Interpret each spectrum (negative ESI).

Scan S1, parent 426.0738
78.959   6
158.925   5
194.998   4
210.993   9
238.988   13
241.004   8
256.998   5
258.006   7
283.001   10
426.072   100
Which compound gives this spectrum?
Likely iron adduct ion: FeC16H22N2O8-. Eluted at 3.2 min. CE 35.

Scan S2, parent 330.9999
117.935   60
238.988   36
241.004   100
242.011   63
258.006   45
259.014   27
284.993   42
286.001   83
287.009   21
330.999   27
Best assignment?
Likely iron adduct ion: FeC10H13NO8-. Eluted at 3.3 min. CE 35.

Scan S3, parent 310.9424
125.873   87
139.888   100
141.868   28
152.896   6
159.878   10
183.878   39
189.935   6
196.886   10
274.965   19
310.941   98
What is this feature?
Reads as inorganic or metal-containing ion. Eluted at 3.2 min. CE 35.

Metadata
Organism or sample type: Homo sapiens
Instrument: Thermo Orbitrap Fusion Lumos Tribrid
Study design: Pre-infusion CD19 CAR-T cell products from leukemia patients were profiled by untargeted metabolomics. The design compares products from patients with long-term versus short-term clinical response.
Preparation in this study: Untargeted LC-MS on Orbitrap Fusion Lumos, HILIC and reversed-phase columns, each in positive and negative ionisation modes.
Clinical group: leukemia
Material: pre-infusion CD19 CAR-T cells
Method: reversed-phase negative mode
This injection: sample source: CAR-T cells
Study: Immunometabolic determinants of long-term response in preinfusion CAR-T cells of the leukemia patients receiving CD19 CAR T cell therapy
